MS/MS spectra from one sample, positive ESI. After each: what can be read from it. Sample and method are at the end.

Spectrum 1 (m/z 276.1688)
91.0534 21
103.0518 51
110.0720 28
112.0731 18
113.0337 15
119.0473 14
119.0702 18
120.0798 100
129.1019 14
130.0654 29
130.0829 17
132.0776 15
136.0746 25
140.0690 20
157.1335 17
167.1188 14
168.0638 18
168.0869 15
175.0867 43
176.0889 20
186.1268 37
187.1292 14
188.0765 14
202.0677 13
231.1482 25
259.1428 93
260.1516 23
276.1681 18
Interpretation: Mass differences fit NH3 to 259.1428. By mass alone: 157.1335 C8H17N2O+, 113.0337 C4H5N2O2+, 91.0534 C7H7+. Formula: undetermined. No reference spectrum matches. RT = 0.7 min

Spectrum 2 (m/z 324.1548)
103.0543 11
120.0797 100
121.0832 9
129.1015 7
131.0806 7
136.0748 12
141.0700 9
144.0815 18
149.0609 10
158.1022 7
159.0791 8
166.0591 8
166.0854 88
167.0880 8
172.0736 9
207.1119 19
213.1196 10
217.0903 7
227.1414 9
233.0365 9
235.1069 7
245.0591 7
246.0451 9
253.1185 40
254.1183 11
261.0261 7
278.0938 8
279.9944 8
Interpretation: Likely Ala-Ser-Phe, CC(N)C(=O)NC(CO)C(=O)NC(Cc1ccccc1)C(=O)O or a close isomer (C15H21N3O5, [M+H]+). Estimated probability 0.72. RT = 1.1 min.
Peak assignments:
253.1185 C12H17N2O4+ (C3H5NO lost)
235.1069 C12H15N2O3+ (C3H7NO2 lost)
207.1119 C11H15N2O2+
166.0854 C9H12NO2+
159.0791 C11H11O+
141.0700 C11H9+
136.0748 C8H10NO+
131.0806 C5H11N2O2+
103.0543 C8H7+
Possible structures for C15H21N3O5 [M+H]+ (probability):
Ala-Ser-Phe, CC(N)C(=O)NC(CO)C(=O)NC(Cc1ccccc1)C(=O)O, p=0.72
other, p=0.28

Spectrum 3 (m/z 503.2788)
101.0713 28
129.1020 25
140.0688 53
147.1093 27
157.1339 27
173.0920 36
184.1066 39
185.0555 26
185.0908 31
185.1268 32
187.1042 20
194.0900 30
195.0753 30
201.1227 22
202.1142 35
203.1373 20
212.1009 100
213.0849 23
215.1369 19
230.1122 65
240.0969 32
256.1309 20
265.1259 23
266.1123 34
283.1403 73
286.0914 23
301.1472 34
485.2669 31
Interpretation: Ion C21H39N6O8+, likely [M+H]+ of C21H38N6O8; structure open. Estimated probability 0.80. RT = 1.0 min.
Peak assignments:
485.2669 C21H37N6O7+ (H2O lost)
286.0914 C12H16NO7+
266.1123 C12H16N3O4+
240.0969 C10H14N3O4+
230.1122 C9H16N3O4+
203.1373 C9H19N2O3+
201.1227 C9H17N2O3+
195.0753 C9H11N2O3+
185.1268 C9H17N2O2+
185.0908 C8H13N2O3+
184.1066 C8H14N3O2+
173.0920 C7H13N2O3+
157.1339 C8H17N2O+
140.0688 C5H8N4O+•
101.0713 C4H9N2O+
Possible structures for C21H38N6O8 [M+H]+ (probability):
CC(C)CC(NC(=O)C(C)NC(=O)C(NC(=O)C(N)CCC(N)=O)C(C)O)C(=O)NC(C)C(=O)O (in silico), p=0.13
other, p=0.87

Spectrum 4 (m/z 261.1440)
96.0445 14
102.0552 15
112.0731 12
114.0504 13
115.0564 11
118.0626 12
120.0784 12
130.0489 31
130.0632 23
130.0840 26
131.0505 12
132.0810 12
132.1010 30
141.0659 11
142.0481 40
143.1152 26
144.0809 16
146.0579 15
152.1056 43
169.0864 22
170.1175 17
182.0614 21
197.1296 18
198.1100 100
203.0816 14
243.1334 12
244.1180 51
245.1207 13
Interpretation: Ion formula probably C11H21N2O5+. A better scan would help confirm this. RT = 1.1 min

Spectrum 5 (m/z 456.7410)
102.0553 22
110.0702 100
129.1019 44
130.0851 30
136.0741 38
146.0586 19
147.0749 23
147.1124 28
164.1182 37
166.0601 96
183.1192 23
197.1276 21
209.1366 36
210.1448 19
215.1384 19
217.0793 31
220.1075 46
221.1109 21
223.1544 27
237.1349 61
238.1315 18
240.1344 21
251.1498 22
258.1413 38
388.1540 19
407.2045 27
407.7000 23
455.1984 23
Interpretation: By mass alone: 147.0749 C5H11N2O3+, 110.0702 C5H8N3+, 102.0553 C4H8NO2+. Formula: undetermined. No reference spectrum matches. RT = 1.0 min

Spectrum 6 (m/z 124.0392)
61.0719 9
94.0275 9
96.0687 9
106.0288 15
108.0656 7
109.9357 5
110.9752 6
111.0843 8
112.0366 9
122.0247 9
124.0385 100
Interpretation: Ion C6H6NO2+, likely [M+H]+ of C6H5NO2; structure open. RT = 0.4 min

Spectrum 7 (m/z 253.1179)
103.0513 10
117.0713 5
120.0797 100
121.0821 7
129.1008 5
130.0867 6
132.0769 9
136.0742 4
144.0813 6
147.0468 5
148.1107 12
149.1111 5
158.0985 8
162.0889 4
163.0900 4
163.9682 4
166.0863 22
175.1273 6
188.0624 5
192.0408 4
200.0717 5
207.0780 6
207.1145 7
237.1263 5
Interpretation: [M+H]+ of C12H16N2O4; a weak lead is Ser-phe, NC(CO)C(=O)NC(Cc1ccccc1)C(=O)O or something close to it. Estimated probability 0.56. RT = 0.7 min.
Peak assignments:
166.0863 C9H12NO2+ (C3H5NO2 lost)
148.1107 C10H14N+
136.0742 C8H10NO+
130.0867 C6H12NO2+
Possible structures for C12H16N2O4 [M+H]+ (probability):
Ser-phe, NC(CO)C(=O)NC(Cc1ccccc1)C(=O)O, p=0.15
H-Phe-Ser-OH, NC(Cc1ccccc1)C(=O)NC(CO)C(=O)O, p=0.04
NCC(O)C(=O)NC(Cc1ccccc1)C(=O)O (in silico), p=0.03
other, p=0.78

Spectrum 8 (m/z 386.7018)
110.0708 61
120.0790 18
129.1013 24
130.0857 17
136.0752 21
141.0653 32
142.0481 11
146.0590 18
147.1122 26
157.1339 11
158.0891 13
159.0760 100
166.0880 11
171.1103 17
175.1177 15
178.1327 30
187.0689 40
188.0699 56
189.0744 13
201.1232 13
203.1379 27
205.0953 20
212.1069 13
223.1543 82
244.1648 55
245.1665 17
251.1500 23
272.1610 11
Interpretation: By mass alone: 157.1339 C8H17N2O+. Formula: undetermined. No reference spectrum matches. RT = 0.9 min

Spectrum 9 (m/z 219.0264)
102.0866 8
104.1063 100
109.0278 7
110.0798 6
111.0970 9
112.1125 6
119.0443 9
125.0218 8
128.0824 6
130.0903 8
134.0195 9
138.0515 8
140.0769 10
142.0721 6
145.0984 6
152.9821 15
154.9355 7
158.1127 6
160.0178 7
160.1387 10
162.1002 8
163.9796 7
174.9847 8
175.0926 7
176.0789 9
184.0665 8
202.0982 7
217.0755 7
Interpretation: Formula: undetermined. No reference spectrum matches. RT = 0.3 min

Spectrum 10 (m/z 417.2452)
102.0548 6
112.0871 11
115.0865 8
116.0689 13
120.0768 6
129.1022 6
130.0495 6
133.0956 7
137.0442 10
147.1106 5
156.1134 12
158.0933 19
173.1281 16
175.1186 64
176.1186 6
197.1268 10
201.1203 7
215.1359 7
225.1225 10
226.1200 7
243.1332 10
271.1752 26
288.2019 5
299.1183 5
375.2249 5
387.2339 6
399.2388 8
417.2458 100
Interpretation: Ion formula probably C17H33N6O6+. Estimated probability 0.60. RT = 0.7 min.
Peak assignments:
417.2458 C17H33N6O6+ precursor
387.2339 C16H31N6O5+ (CH2O lost)
288.2019 C12H26N5O3+
271.1752 C12H23N4O3+
243.1332 C11H19N2O4+
225.1225 C11H17N2O3+
197.1268 C10H17N2O2+
175.1186 C6H15N4O2+
173.1281 C8H17N2O2+
156.1134 C7H14N3O+
130.0495 C5H8NO3+
115.0865 C5H11N2O+
112.0871 C5H10N3+
102.0548 C4H8NO2+
Possible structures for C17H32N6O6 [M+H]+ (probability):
CC(C)CC(NC(=O)CCC(N)C(=O)O)C(=O)NC(CCCN=C(N)N)C(=O)O, p=0.09
glutamylleucylarginine, CC(C)CC(NC(=O)C(N)CCC(=O)O)C(=O)NC(CCCN=C(N)N)C(=O)O, p=0.05
glutamylisoleucylarginine, CCC(C)C(NC(=O)C(N)CCC(=O)O)C(=O)NC(CCCN=C(N)N)C(=O)O, p=0.04
other, p=0.82

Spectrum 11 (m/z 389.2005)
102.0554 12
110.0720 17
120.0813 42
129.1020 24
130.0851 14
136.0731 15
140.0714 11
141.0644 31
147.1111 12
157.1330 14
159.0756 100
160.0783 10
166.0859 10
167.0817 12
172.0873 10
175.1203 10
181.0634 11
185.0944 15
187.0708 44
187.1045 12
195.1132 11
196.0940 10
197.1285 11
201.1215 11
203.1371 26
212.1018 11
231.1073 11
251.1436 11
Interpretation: By mass alone: 159.0756 C6H11N2O3+, 147.1111 C6H15N2O2+, 102.0554 C4H8NO2+. Formula: undetermined. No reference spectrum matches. RT = 0.8 min

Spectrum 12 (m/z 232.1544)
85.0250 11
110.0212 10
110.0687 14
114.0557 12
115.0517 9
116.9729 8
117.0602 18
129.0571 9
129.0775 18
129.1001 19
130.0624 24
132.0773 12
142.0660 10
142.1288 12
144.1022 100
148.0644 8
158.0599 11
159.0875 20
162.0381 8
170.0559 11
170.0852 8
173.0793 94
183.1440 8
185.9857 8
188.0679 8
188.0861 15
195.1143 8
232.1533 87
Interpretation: Ion formula probably C11H22NO4+. Estimated probability 0.54. RT = 0.7 min.
Peak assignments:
232.1533 C11H22NO4+ precursor
173.0793 C8H13O4+ (C3H9N lost)
144.1022 C7H14NO2+ (C4H8O2 lost)

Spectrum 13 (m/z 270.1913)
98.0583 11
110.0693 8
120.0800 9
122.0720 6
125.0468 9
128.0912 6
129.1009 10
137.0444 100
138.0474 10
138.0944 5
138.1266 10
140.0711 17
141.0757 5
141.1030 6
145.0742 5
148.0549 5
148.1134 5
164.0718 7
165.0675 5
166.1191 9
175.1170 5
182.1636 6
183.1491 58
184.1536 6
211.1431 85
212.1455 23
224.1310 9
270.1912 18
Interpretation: [M+H]+ of C12H23N5O2; a weak lead is cyclo(L-Leu-Arg), CC(C)CC1NC(=O)C(CCCNC(=N)N)NC1=O or something close to it. Likely class: Carboxylic acids and derivatives. A better scan would help confirm this. Estimated probability 0.52. RT = 0.8 min.
Peak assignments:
270.1912 C12H24N5O2+ precursor
211.1431 C11H19N2O2+ (CH5N3 lost)
183.1491 C10H19N2O+ (C2H5N3O lost)
182.1636 C10H20N3+ (C2H4N2O2 lost)
140.0711 C7H10NO2+
138.1266 C9H16N+
137.0444 C5H5N4O+
Possible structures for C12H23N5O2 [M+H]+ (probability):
cyclo(L-Leu-Arg), CC(C)CC1NC(=O)C(CCCNC(=N)N)NC1=O, p=0.52
CCC(C)C1NC(=O)C(CCCNC(=N)N)NC1=O (in silico), p=0.04
other, p=0.44

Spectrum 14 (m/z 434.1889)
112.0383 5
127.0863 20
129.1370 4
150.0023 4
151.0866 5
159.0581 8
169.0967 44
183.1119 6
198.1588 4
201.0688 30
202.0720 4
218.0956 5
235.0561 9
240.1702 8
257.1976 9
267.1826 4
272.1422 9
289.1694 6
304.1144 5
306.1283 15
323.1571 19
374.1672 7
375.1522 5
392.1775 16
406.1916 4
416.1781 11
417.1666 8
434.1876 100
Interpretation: Ion C17H32N5O4S2+, likely [M+H]+ of C17H31N5O4S2; structure open. A better scan would help confirm this. Estimated probability 0.78. RT = 0.4 min.
Peak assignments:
434.1876 C17H32N5O4S2+ precursor
416.1781 C17H30N5O3S2+ (H2O lost)
406.1916 C16H32N5O3S2+ (CO lost)
392.1775 C15H30N5O3S2+ (C2H2O lost)
374.1672 C15H28N5O2S2+ (C2H4O2 lost)
306.1283 C12H24N3O2S2+
304.1144 C12H22N3O2S2+
272.1422 C12H22N3O2S+
267.1826 C10H27N4O2S+
240.1702 C12H22N3O2+
198.1588 C10H20N3O+
183.1119 C9H15N2O2+
169.0967 C8H13N2O2+
159.0581 C6H11N2OS+
151.0866 C8H11N2O+
129.1370 C7H17N2+
127.0863 C6H11N2O+
112.0383 C5H6NO2+

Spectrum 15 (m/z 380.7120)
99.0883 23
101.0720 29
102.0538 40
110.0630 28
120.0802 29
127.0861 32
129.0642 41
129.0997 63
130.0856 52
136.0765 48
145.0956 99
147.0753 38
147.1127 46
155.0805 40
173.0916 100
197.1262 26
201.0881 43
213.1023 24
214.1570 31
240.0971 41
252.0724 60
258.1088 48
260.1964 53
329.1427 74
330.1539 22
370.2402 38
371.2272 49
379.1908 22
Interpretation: By mass alone: 147.0753 C5H11N2O3+, 145.0956 C6H13N2O2+, 102.0538 C4H8NO2+. Formula: undetermined. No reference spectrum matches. RT = 0.6 min

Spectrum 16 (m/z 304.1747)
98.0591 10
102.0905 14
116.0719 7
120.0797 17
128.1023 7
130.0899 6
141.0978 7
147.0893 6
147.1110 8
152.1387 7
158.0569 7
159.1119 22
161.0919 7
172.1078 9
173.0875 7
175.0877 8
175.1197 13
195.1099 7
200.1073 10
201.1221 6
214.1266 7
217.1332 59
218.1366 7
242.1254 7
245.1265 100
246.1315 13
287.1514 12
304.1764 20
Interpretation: Likely N=C(N)NCCCC1NC(=O)C(Cc2ccccc2)NC1=O or a close isomer (C15H21N5O2, [M+H]+). Likely class: Carboxylic acids and derivatives. A better scan would help confirm this. Estimated probability 0.74. RT = 0.8 min.
Peak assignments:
304.1764 C15H22N5O2+ precursor
245.1265 C14H17N2O2+ (CH5N3 lost)
217.1332 C13H17N2O+ (C2H5N3O lost)
200.1073 C13H14NO+
172.1078 C7H14N3O2+
159.1119 C7H15N2O2+
102.0905 C5H12NO+
98.0591 C5H8NO+
Possible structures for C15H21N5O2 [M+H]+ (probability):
N=C(N)NCCCC1NC(=O)C(Cc2ccccc2)NC1=O, p=0.74
other, p=0.26

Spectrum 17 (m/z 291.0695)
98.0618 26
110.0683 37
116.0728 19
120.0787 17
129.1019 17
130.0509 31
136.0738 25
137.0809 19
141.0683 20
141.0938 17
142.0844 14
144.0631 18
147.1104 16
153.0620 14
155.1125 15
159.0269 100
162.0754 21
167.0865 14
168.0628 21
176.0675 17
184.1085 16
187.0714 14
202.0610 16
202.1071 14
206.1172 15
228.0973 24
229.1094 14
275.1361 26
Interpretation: Ion formula C10H12N4NaO5+; adduct and structure open. This ion alone may not settle the call. RT = 0.4 min

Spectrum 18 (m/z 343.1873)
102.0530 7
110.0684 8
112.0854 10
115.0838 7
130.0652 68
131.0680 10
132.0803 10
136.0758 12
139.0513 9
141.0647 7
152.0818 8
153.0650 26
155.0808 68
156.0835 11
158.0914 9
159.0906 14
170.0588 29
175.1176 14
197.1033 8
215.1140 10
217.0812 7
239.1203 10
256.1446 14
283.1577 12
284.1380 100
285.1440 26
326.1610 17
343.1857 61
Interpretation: Ion formula probably C17H23N6O2+. Estimated probability 0.54. RT = 0.9 min.
Peak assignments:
343.1857 C17H23N6O2+ precursor
326.1610 C17H20N5O2+ (NH3 lost)
284.1380 C16H18N3O2+ (CH5N3 lost)
256.1446 C15H18N3O+ (C2H5N3O lost)
217.0812 C9H9N6O+
197.1033 C8H13N4O2+
175.1176 C6H15N4O2+
170.0588 C11H8NO+
159.0906 C10H11N2+
158.0914 C6H12N3O2+
155.0808 C7H11N2O2+
153.0650 C7H9N2O2+
152.0818 C7H10N3O+
141.0647 C6H9N2O2+
136.0758 C8H10NO+
132.0803 C9H10N+
130.0652 C9H8N+
112.0854 C5H10N3+

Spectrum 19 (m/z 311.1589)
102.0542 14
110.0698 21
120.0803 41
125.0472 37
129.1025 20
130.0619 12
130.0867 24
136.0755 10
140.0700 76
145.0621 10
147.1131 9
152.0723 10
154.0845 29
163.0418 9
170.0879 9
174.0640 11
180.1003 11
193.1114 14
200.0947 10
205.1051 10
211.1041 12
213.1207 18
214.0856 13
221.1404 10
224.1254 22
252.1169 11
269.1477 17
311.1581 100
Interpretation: Mass differences fit C2H2O to 269.1477. By mass alone: 136.0755 C8H10NO+, 130.0867 C6H12NO2+, 102.0542 C4H8NO2+. Formula: undetermined. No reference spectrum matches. RT = 1.0 min

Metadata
Organism or sample type: Mus musculus
MS platform: maXis
Preparation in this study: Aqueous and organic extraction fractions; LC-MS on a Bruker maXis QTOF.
Extract: aqueous
Title: Mouse dataset
